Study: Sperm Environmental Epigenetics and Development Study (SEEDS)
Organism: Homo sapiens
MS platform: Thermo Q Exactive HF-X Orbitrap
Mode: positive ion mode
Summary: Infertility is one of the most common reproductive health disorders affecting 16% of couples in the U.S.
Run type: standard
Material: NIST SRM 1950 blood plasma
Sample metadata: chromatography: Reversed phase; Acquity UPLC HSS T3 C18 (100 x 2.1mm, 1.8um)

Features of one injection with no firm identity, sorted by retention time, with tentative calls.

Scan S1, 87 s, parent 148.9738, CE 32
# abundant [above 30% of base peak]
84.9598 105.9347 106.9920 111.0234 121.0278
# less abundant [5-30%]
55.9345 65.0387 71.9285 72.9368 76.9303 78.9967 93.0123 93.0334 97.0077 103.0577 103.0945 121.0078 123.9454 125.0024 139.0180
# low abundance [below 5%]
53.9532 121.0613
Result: Unassigned. The spectrum may be mixed.

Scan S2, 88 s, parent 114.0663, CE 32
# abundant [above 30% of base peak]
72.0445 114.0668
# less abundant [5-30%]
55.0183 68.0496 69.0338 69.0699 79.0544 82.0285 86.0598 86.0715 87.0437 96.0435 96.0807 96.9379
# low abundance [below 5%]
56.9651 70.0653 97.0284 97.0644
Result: Tentative composition C4H8N3O+. The spectrum may be mixed.

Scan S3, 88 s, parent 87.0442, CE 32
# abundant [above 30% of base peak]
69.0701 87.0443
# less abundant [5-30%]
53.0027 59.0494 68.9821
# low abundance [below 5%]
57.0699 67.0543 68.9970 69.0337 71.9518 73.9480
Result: Composition C4H7O2+; not identified further. May be an in-source fragment. Some main peaks are unassigned, so the spectrum may be mixed. The spectrum may be mixed.

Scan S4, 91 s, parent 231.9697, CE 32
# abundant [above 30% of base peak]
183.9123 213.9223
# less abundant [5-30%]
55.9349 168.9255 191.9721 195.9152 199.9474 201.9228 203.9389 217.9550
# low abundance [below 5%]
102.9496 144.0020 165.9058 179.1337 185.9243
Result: Likely inorganic or metal-containing ion. The spectrum may be mixed.

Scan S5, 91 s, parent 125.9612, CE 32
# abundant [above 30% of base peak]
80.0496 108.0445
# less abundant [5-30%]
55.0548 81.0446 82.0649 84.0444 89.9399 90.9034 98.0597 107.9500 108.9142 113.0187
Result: No confident match or formula. The spectrum may be mixed.

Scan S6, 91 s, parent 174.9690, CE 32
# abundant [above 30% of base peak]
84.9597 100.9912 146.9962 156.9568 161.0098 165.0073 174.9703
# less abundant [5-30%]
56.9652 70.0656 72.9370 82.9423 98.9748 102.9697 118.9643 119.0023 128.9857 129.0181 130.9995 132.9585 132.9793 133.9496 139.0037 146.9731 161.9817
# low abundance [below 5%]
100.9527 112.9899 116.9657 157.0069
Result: Unknown. The spectrum may be mixed.

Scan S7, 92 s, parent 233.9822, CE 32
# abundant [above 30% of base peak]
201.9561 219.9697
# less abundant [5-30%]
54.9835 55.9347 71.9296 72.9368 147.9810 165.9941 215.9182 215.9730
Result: Likely inorganic or metal-containing ion.

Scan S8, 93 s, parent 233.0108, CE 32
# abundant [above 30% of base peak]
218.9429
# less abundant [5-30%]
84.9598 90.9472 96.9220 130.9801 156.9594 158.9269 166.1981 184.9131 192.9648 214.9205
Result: Likely inorganic or metal-containing ion. The spectrum may be mixed.

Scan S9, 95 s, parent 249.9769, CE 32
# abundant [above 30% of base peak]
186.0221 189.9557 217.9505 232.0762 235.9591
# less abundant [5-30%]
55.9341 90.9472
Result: Likely inorganic or metal-containing ion.

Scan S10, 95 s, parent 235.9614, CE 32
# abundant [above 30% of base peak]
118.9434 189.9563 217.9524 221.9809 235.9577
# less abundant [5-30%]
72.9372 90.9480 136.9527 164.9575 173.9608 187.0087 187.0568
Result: Likely inorganic or metal-containing ion.

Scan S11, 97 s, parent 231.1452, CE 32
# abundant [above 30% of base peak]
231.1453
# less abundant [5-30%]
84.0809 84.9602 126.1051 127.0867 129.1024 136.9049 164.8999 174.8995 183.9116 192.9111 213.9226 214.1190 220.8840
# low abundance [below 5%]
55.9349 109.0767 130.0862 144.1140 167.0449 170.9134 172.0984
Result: Tentative composition C9H19N4O3+. The call may need more than this one scan.

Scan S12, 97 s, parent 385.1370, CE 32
# abundant [above 30% of base peak]
204.0637 [C9H11NNaO3+ (C9H11NO3 lost)]
# less abundant [5-30%]
53.6134 66.1574 83.0937
Result: Composition C18H22N2NaO6+; not identified further. This ion alone may not settle the call.

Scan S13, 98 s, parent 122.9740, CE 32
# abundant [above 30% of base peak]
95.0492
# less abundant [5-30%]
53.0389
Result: Unassigned. The spectrum may be mixed.

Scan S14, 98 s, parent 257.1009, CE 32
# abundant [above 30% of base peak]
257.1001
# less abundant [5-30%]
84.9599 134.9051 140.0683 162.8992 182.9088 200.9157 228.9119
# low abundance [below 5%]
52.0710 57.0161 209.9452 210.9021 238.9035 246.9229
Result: Composition C11H14N4NaO2+; not identified further. This ion alone may not settle the call.

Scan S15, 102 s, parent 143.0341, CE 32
# abundant [above 30% of base peak]
143.0340 [precursor]
# low abundance [below 5%]
69.0336 [C4H5O+ (C2H2O3 lost)] 75.9354 84.9594 97.0285 [C5H5O2+ (CH2O2 lost)] 98.9595 115.0882 125.0233 [C6H5O3+ (H2O lost)] 128.0103 [C5H4O4+•] 128.9864 133.9412
Result: Ion C6H7O4+, likely [M+H]+ of C6H6O4; structure open. The spectrum may be mixed.
Chance of each structure for C6H6O4 [M+H]+: 5-Hydroxymaltol, Cc1occ(O)c(=O)c1O, p=0.06 | Cc1cc(=O)c(O)c(O)o1 (in silico), p=0.06 | O=c1cc(O)oc(CO)c1, p=0.03 | other, p=0.85
